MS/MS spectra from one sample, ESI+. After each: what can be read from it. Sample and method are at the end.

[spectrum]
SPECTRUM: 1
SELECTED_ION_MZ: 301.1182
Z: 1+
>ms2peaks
- 54.0839 / 21
- 86.0966 / 23
- 105.8476 / 22
- 121.0649 / 38
- 128.8257 / 23
- 136.0755 / 49 = C8H10NO+ loss of C8H7NO3
- 185.0705 / 78 = C11H9N2O+ loss of C5H8O3
- 211.0866 / 318 = C13H11N2O+ loss of C3H6O3
- 213.0650 / 31
- 223.0845 / 35
- 224.8046 / 54
- 235.0862 / 36
- 239.0813 / 312 = C14H11N2O2+ loss of C2H6O2
- 247.0848 / 44
- 265.0962 / 46
- 283.1074 / 999 = C16H15N2O3+ loss of H2O
- 283.1427 / 40
- 285.0291 / 24
- 301.1185 / 50 = C16H17N2O4+ (precursor)
Annotation: [M+H]+ of C16H16N2O4; best candidate, uncertain: 3,4,5-trihydroxy-1-(9H-pyrido[3,4-b]indol-1-yl)pentan-1-one, O=C(CC(O)C(O)CO)c1nccc2c1[nH]c1ccccc12. Likely class: Harmala alkaloids. Estimated probability 0.63. Retention time: 2.0 min.
Chance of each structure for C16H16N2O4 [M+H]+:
- 3,4,5-trihydroxy-1-(9H-pyrido[3,4-b]indol-1-yl)pentan-1-one, O=C(CC(O)C(O)CO)c1nccc2c1[nH]c1ccccc12 (63%)
- 3,4,5-trihydroxy-2-(9H-pyrido[3,4-b]indol-1-yl)pentanal, O=CC(c1nccc2c1[nH]c1ccccc12)C(O)C(O)CO (3%)
- none of these (34%)

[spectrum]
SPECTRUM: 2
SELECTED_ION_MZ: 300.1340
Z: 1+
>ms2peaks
- 70.0657 / 697 = C4H8N+
- 113.0708 / 102 = C5H9N2O+ loss of C11H9NO2
- 120.0807 / 72 = C8H10N+ loss of C8H8N2O3
- 125.0708 / 32
- 130.0651 / 126 = C9H8N+ loss of C7H10N2O3
- 134.0603 / 42 = C8H8NO+ loss of C8H10N2O2
- 139.0865 / 381 = C7H11N2O+ loss of C9H7NO2
- 146.0601 / 194 = C9H8NO+ loss of C7H10N2O2
- 149.0712 / 54 = C8H9N2O+ loss of C8H9NO2
- 150.0783 / 84
- 155.0816 / 345 = C7H11N2O2+ loss of C9H7NO
- 157.0759 / 585 = C10H9N2+ loss of C6H9NO3
- 158.0596 / 169 = C10H8NO+ loss of C6H10N2O2
- 167.0813 / 288 = C8H11N2O2+ loss of C8H7NO
- 175.0867 / 605 = C10H11N2O+ loss of C6H7NO2
- 179.0816 / 176 = C9H11N2O2+ loss of C7H7NO
- 185.0709 / 211 = C11H9N2O+ loss of C5H9NO2
- 237.1017 / 117 = C15H13N2O+ loss of CH5NO2
- 254.1287 / 333 = C15H16N3O+ loss of CH2O2
- 255.1129 / 232 = C15H15N2O2+ loss of CH3NO
- 265.0982 / 160 = C16H13N2O2+ loss of H2O + NH3
- 272.1398 / 39
- 282.1234 / 999 = C16H16N3O2+ loss of H2O
- 283.1066 / 51
- 300.1336 / 462 = C16H18N3O3+ (precursor)
Annotation: Tentatively O=C1C2CC3(O)c4ccccc4NC3N2C(=O)C2CCCN12 or a related isomer (C16H17N3O3, [M+H]+). Likely class: Indoles and derivatives. Estimated probability 0.53. Retention time: 2.1 min.
Chance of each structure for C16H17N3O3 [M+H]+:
- O=C1C2CC3(O)c4ccccc4NC3N2C(=O)C2CCCN12 (53%)
- none of these (47%)

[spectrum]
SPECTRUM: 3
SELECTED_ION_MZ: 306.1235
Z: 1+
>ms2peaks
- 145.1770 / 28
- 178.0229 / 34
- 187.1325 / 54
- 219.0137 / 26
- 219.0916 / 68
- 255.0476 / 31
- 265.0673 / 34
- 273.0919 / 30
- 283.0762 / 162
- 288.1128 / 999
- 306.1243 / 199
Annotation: Losses from the precursor: H2O to 288.1128. Ranked ion formulas (unconfirmed): C18H16N3O2+, score 0.90. If right, neutral C18H15N3O2, [M+H]+. Under C18H16N3O2+: main product ions: 288.1128 C18H14N3O+, 219.0916 C15H11N2+. Retention time: 1.9 min.

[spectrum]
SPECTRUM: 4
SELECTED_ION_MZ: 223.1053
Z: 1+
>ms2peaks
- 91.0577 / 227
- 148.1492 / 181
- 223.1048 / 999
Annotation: Tentative composition C9H16N2NaO3+. This ion alone may not settle the call. Retention time: 2.3 min.

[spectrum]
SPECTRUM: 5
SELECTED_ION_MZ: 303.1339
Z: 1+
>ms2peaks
- 61.0289 / 46 = C2H5O2+
- 115.1075 / 21
- 131.0684 / 29
- 148.1501 / 25
- 186.0867 / 21
- 188.7895 / 24
- 195.0714 / 49
- 195.0917 / 999 = C13H11N2+ loss of C3H8O4
- 206.0831 / 31
- 207.0909 / 129 = C14H11N2+ loss of C2H8O4
- 224.7975 / 65
- 225.1016 / 58 = C14H13N2O+ loss of C2H6O3
- 249.1009 / 30
- 267.1114 / 41
- 285.0645 / 25
- 285.1232 / 831 = C16H17N2O3+ loss of H2O
- 303.1341 / 236 = C16H19N2O4+ (precursor)
Annotation: [M+H]+ of C16H18N2O4; best candidate, uncertain: Aspergillspin B, OCC(O)C(O)CC(O)c1nccc2c1[nH]c1ccccc12. Estimated probability 0.53. Retention time: 1.9 min.
Chance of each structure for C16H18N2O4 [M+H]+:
- Aspergillspin B, OCC(O)C(O)CC(O)c1nccc2c1[nH]c1ccccc12 (53%)
- none of these (47%)

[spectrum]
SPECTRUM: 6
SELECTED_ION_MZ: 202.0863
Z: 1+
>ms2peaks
- 143.0729 / 74 = C10H9N+•
- 160.0754 / 288 = C10H10NO+ loss of C2H2O
- 184.8821 / 46
- 196.9410 / 42
- 202.0861 / 999 = C12H12NO2+ (precursor)
Annotation: Tentative composition C12H12NO2+. Estimated probability 0.76. Retention time: 2.0 min.
Chance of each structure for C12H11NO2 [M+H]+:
- quinolin-4-ylmethyl acetate, CC(=O)OCc1ccnc2ccccc12 (12%)
- none of these (88%)

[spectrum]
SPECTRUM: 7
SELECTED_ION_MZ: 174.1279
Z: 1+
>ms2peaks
- 57.0341 / 47
- 86.0966 / 56 = C5H12N+ loss of C7H4
- 105.0702 / 28 = C8H9+ loss of C4H7N
- 118.0651 / 73 = C8H8N+ loss of C4H8
- 128.1080 / 24
- 129.0697 / 33 = C10H9+ loss of C2H7N
- 132.0809 / 256 = C9H10N+ loss of C3H6
- 142.1653 / 23
- 145.0879 / 54 = C10H11N+•
- 146.0810 / 50
- 146.0957 / 48 = C10H12N+ loss of C2H4
- 158.0956 / 26 = C11H12N+ loss of CH4
- 159.1038 / 100 = C11H13N+•
- 163.0158 / 21
- 163.9498 / 22
- 174.1277 / 999 = C12H16N+ (precursor)
Annotation: [M+H]+ of C12H15N; probably 2,2,4-Trimethyl-1,2-dihydroquinoline, CC1=CC(C)(C)Nc2ccccc21 or a near isomer. Estimated probability 0.70. Retention time: 2.0 min.
Chance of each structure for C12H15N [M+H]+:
- 2,2,4-Trimethyl-1,2-dihydroquinoline, CC1=CC(C)(C)Nc2ccccc21 (50%)
- none of these (50%)

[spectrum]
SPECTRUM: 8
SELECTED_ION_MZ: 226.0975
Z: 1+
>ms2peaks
- 65.9472 / 36
- 71.9079 / 39
- 120.0561 / 41 = C6H6N3+ loss of C7H6O
- 166.1231 / 40
- 181.0760 / 999 = C12H9N2+ loss of CH3NO
- 209.0713 / 110 = C13H9N2O+ loss of NH3
- 219.8274 / 263
- 226.0969 / 579 = C13H12N3O+ (precursor)
Annotation: Ion C13H12N3O+, likely [M+H]+ of C13H11N3O; structure open. Estimated probability 0.78. Retention time: 2.0 min.
Chance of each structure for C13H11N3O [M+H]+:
- 2-(9H-pyrido[3,4-b]indol-1-yl)acetamide, NC(=O)Cc1nccc2c1[nH]c1ccccc12 (21%)
- none of these (79%)

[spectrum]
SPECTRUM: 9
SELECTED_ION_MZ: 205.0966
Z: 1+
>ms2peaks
- 85.0884 / 34
- 93.0701 / 39
- 120.0803 / 75 = C8H10N+ loss of C3H3NO2
- 121.0649 / 999 = C8H9O+ loss of C3H4N2O
- 205.0973 / 191 = C11H13N2O2+ (precursor)
Annotation: Ion C11H13N2O2+, likely [M+H]+ of C11H12N2O2; structure open. Estimated probability 0.72. Retention time: 2.2 min.
Chance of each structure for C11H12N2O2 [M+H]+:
- 2-cyano-N-[2-(4-hydroxyphenyl)ethyl]acetamide, N#CCC(=O)NCCc1ccc(O)cc1 (44%)
- none of these (56%)

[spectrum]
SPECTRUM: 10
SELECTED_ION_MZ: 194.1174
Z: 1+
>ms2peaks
- 58.0658 / 46 = C3H8N+ loss of C8H8O2
- 91.0544 / 17
- 93.0703 / 46 = C7H9+ loss of C4H7NO2
- 107.0491 / 16
- 113.9638 / 25
- 121.0649 / 999 = C8H9O+ loss of C3H7NO
- 135.0441 / 132 = C8H7O2+ loss of C3H9N
- 137.9681 / 17
- 138.0549 / 20
- 138.0910 / 107 = C8H12NO+ loss of C3H4O
- 141.9701 / 62
- 149.0591 / 24
- 165.0782 / 38
- 170.9731 / 42
- 181.1329 / 22
- 194.1174 / 496 = C11H16NO2+ (precursor)
Annotation: Ion C11H16NO2+, likely [M+H]+ of C11H15NO2; structure open. Estimated probability 0.72. Retention time: 2.2 min.

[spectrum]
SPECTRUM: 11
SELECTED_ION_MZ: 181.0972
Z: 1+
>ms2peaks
- 70.0656 / 52 = C4H8N+ loss of C5H5NO2
- 84.0449 / 29 = C4H6NO+ loss of C5H7NO
- 84.0812 / 13 = C5H10N+ loss of C4H3NO2
- 97.0763 / 16 = C5H9N2+ loss of C4H4O2
- 115.9700 / 15
- 125.0711 / 163 = C6H9N2O+ loss of C3H4O
- 138.9859 / 17
- 139.9823 / 14
- 153.1015 / 68 = C8H13N2O+ loss of CO
- 153.1385 / 156
- 163.1231 / 20
- 181.0970 / 999 = C9H13N2O2+ (precursor)
Annotation: Tentative composition C9H13N2O2+. Possibly formed in the source. Estimated probability 0.89. Retention time: 2.1 min.

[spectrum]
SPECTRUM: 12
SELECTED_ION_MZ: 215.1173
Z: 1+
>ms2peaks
- 59.9478 / 19
- 74.0969 / 69
- 83.0856 / 34 = C6H11+ loss of C7H4N2O
- 95.0605 / 64 = C5H7N2+ loss of C8H8O
- 97.1009 / 19
- 108.0683 / 75 = C6H8N2+•
- 111.0553 / 44 = C5H7N2O+ loss of C8H8
- 121.0646 / 81 = C8H9O+ loss of C5H6N2
- 139.0503 / 164
- 139.0861 / 30 = C7H11N2O+ loss of C6H4
- 167.0818 / 207
- 187.0892 / 26
- 187.1230 / 254 = C12H15N2+ loss of CO
- 198.1481 / 71
- 215.1177 / 999 = C13H15N2O+ (precursor)
Annotation: Ion C13H15N2O+, likely [M+H]+ of C13H14N2O; structure open. Estimated probability 0.70. Retention time: 1.9 min.

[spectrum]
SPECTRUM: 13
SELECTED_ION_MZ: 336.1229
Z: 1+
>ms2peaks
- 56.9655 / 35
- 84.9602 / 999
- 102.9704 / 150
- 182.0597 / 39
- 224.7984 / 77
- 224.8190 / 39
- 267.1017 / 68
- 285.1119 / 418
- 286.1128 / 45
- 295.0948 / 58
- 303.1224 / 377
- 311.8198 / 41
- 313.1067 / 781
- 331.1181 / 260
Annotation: Reads as calcium adduct ion (CaC14H22N3O4+). Estimated probability 0.66. Retention time: 2.2 min.

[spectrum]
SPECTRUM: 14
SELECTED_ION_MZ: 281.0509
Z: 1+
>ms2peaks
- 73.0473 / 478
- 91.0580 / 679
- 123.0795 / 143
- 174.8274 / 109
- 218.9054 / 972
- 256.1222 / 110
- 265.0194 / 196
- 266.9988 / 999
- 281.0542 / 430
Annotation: Likely siloxane background ion. Estimated probability 0.95. Retention time: 2.0 min.

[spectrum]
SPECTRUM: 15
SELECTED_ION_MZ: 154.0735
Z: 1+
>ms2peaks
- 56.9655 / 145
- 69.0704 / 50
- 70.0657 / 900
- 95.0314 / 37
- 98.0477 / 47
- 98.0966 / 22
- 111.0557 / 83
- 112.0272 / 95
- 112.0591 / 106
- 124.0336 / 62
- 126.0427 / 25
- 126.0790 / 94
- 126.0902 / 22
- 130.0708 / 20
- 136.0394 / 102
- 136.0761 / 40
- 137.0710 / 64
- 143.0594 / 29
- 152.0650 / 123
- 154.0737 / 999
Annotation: Losses from the precursor: CO to 126.0790, C3H6 to 112.0272. Low-mass fragments fit 137.0710 C7H9N2O+, 111.0557 C5H7N2O+. Retention time: 2.2 min.

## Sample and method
Sample origin: Bacillus subtilis
Acquired on: Q Exactive HF
Preparation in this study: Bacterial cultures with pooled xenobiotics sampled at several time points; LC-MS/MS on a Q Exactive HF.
Method: Q Exactive HF
Treatment: control (no xenobiotics)
Time: time point 6
Dataset: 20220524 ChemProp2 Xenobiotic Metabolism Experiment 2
